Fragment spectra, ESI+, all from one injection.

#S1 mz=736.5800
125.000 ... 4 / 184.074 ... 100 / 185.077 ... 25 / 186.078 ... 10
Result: A weak lead: PC O-32:0;O, C40H82NO8P, [M+H]+. Retention 1213 s.
Peaks:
- 184.074: C5H15NO4P+

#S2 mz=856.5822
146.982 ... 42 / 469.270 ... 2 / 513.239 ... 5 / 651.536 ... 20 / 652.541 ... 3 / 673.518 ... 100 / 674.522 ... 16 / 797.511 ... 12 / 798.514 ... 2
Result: A weak lead: PC 40:6, C48H84NO8P, [M+Na]+. Retention 1213 s.
Peaks:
- 146.982: C2H5NaO4P+
- 513.239: C27H39NaO6P+
- 651.536: C43H71O4+
- 797.511: C45H75NaO8P+ (C3H9N lost)

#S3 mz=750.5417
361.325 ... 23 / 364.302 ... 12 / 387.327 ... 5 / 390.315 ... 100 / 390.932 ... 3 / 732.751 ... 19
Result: A weak lead: PE 38:4, C43H78NO8P, [M+H-H2O]+. Retention 1228 s.
Peaks:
- 364.302: C26H38N+
- 387.327: C26H43O2+

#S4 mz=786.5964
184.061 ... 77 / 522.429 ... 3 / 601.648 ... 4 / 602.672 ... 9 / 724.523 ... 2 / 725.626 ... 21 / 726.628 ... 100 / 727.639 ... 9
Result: Ion formula probably C44H85NO8P+. A better scan would help confirm this. Retention 1228 s.

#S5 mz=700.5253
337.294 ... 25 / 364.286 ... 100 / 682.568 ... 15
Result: Ion formula probably C39H75NO7P+. Class: Glycerophospholipids. A better scan would help confirm this. Retention 1231 s.
Peaks:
- 364.286: C22H38NO3+

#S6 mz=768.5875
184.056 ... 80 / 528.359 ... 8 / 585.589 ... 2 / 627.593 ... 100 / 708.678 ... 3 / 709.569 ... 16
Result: Ion formula probably C44H83NO7P+. Retention 1232 s.

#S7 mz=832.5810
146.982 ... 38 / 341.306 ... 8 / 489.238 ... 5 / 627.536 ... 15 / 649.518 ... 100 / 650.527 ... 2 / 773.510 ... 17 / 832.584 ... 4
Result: A weak lead: PC 38:4, C46H84NO8P, [M+Na]+. Retention 1239 s.
Peaks:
- 146.982: C2H5NaO4P+
- 341.306: C21H41O3+
- 489.238: C25H39NaO6P+
- 773.510: C43H75NaO8P+ (C3H9N lost)
- 832.584: precursor

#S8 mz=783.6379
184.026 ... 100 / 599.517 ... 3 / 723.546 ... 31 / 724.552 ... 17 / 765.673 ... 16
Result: Ion formula probably C45H88N2O6P+. A better scan would help confirm this. Retention 1241 s.

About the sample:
Sample origin: Homo sapiens
Acquired on: LTQ Velos ETD
Preparation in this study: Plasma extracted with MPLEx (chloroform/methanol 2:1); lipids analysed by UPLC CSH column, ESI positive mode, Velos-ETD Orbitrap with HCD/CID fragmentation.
Method: LC-MS/MS lipidomics, positive mode
Material: blood plasma
Study: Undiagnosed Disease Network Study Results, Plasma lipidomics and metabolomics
